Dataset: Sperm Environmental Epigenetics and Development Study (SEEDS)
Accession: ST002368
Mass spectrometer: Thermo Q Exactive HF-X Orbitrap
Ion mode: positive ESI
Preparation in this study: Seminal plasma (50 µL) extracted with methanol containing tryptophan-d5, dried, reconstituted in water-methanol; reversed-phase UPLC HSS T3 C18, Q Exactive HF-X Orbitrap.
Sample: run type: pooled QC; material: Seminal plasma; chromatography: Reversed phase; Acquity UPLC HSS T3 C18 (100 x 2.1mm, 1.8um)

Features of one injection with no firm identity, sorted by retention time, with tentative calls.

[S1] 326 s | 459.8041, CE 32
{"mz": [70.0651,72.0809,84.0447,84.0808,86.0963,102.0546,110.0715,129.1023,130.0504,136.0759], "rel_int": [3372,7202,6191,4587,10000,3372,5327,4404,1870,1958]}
Low-mass fragments fit 136.0759 C8H10NO+, 130.0504 C5H8NO3+, 129.1023 C6H13N2O+, 110.0715 C5H8N3+, 102.0546 C4H8NO2+, 86.0963 C5H12N+, 84.0808 C5H10N+, 84.0447 C4H6NO+, 72.0809 C4H10N+, 70.0651 C4H8N+. Commonly read as 136.0759 (tyrosine immonium), 110.0715 (histidine immonium), 86.0963 (leucine or isoleucine immonium), though other structures fit. The spectrum may be mixed.

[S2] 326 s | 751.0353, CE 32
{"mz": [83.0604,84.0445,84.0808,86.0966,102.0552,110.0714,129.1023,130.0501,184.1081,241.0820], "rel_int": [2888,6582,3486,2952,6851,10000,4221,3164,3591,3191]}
Low-mass fragments fit 130.0501 C5H8NO3+, 129.1023 C6H13N2O+, 110.0714 C5H8N3+, 102.0552 C4H8NO2+, 86.0966 C5H12N+, 84.0808 C5H10N+, 84.0445 C4H6NO+, 83.0604 C4H7N2+. Commonly read as 110.0714 (histidine immonium), 86.0966 (leucine or isoleucine immonium), 84.0808 (lysine or pipecolate immonium), though other structures fit. The spectrum may be mixed.

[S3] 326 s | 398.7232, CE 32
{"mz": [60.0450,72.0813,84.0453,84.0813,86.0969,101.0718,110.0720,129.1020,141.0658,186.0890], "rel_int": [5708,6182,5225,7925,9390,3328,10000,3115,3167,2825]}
Low-mass fragments fit 141.0658 C6H9N2O2+, 129.1020 C6H13N2O+, 86.0969 C5H12N+, 84.0813 C5H10N+, 72.0813 C4H10N+, 60.0450 C2H6NO+. Commonly read as 86.0969 (leucine or isoleucine immonium), 84.0813 (lysine or pipecolate immonium), though other structures fit. The spectrum may be mixed.

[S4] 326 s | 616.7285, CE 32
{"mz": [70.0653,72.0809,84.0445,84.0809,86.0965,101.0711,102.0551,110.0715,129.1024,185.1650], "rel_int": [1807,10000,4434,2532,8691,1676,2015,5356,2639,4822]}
Low-mass fragments fit 129.1024 C6H13N2O+, 110.0715 C5H8N3+, 102.0551 C4H8NO2+, 101.0711 C4H9N2O+, 86.0965 C5H12N+, 84.0809 C5H10N+, 84.0445 C4H6NO+, 72.0809 C4H10N+, 70.0653 C4H8N+. Commonly read as 110.0715 (histidine immonium), 86.0965 (leucine or isoleucine immonium), 84.0809 (lysine or pipecolate immonium), though other structures fit. The spectrum may be mixed.

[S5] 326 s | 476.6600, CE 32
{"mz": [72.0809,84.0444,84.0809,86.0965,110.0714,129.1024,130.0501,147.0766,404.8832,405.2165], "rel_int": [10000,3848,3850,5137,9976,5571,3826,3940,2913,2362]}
Low-mass fragments fit 147.0766 C5H11N2O3+, 130.0501 C5H8NO3+, 129.1024 C6H13N2O+, 110.0714 C5H8N3+, 86.0965 C5H12N+, 84.0809 C5H10N+, 84.0444 C4H6NO+, 72.0809 C4H10N+. Commonly read as 110.0714 (histidine immonium), 86.0965 (leucine or isoleucine immonium), 84.0809 (lysine or pipecolate immonium), though other structures fit. The spectrum may be mixed.

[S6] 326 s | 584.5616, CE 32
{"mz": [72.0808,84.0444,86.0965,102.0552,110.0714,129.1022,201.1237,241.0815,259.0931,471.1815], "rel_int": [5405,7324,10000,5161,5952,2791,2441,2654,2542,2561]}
Ion formula probably C36H74NO4+. The spectrum may be mixed.

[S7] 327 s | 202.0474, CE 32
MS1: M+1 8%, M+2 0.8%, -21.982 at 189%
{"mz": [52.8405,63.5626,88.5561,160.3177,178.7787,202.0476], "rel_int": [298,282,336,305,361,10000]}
Composition C9H9NNaO3+; not identified further. Another ion of the same compound would help confirm this.

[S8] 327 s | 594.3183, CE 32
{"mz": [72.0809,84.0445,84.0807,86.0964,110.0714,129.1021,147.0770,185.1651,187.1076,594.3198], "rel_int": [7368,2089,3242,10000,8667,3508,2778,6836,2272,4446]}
Low-mass fragments fit 147.0770 C5H11N2O3+, 129.1021 C6H13N2O+, 110.0714 C5H8N3+, 86.0964 C5H12N+, 84.0807 C5H10N+, 84.0445 C4H6NO+, 72.0809 C4H10N+. Commonly read as 110.0714 (histidine immonium), 86.0964 (leucine or isoleucine immonium), 84.0807 (lysine or pipecolate immonium), though other structures fit. The spectrum may be mixed.

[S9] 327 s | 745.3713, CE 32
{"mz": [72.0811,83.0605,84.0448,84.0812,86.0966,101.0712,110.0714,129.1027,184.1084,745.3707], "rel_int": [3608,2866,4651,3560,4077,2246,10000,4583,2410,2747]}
Low-mass fragments fit 129.1027 C6H13N2O+, 110.0714 C5H8N3+, 101.0712 C4H9N2O+, 86.0966 C5H12N+, 84.0812 C5H10N+, 84.0448 C4H6NO+, 83.0605 C4H7N2+, 72.0811 C4H10N+. Commonly read as 110.0714 (histidine immonium), 86.0966 (leucine or isoleucine immonium), 84.0812 (lysine or pipecolate immonium), though other structures fit. Ranked ion formulas (unconfirmed): C30H57N4O17+, score 0.17. The spectrum may be mixed.

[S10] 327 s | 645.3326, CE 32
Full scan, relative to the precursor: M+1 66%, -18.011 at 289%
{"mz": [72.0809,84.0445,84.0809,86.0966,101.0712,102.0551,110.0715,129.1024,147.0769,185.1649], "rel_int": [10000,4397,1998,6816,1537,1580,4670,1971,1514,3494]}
Low-mass fragments fit 147.0769 C5H11N2O3+, 129.1024 C6H13N2O+, 110.0715 C5H8N3+, 102.0551 C4H8NO2+, 101.0712 C4H9N2O+, 86.0966 C5H12N+, 84.0809 C5H10N+, 84.0445 C4H6NO+, 72.0809 C4H10N+. Commonly read as 110.0715 (histidine immonium), 86.0966 (leucine or isoleucine immonium), 84.0809 (lysine or pipecolate immonium), though other structures fit.

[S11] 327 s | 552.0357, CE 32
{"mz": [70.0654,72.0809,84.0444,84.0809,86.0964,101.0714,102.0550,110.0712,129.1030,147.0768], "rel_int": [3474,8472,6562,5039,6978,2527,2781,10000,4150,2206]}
Low-mass fragments fit 147.0768 C5H11N2O3+, 110.0712 C5H8N3+, 102.0550 C4H8NO2+, 101.0714 C4H9N2O+, 86.0964 C5H12N+, 84.0809 C5H10N+, 84.0444 C4H6NO+, 72.0809 C4H10N+, 70.0654 C4H8N+. Commonly read as 110.0712 (histidine immonium), 86.0964 (leucine or isoleucine immonium), 84.0809 (lysine or pipecolate immonium), though other structures fit. The spectrum may be mixed.

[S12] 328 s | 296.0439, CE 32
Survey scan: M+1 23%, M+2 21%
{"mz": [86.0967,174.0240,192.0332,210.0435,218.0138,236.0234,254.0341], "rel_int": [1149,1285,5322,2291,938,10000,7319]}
Precursor loses C2H2O to 254.0341, C2H4O2 to 236.0234, C3H2O3 to 210.0435. Low-mass fragments fit 86.0967 C5H12N+.

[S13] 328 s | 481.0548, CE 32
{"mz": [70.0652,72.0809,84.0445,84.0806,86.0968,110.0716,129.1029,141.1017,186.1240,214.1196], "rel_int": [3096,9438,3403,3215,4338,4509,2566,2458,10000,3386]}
Low-mass fragments fit 129.1029 C6H13N2O+, 110.0716 C5H8N3+, 86.0968 C5H12N+, 84.0806 C5H10N+, 84.0445 C4H6NO+, 72.0809 C4H10N+, 70.0652 C4H8N+. Commonly read as 110.0716 (histidine immonium), 86.0968 (leucine or isoleucine immonium), 84.0806 (lysine or pipecolate immonium), though other structures fit.

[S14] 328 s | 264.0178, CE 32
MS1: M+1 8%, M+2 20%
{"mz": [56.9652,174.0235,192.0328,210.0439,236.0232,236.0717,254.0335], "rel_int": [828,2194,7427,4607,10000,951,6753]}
Reads as calcium adduct ion (CaC10H10NO5+).

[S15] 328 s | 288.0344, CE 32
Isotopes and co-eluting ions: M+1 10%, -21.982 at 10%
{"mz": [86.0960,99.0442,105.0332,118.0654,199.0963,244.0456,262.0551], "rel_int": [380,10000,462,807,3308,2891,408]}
Precursor loses CO2 to 244.0456. Low-mass fragments fit 118.0654 C8H8N+, 99.0442 C5H7O2+.
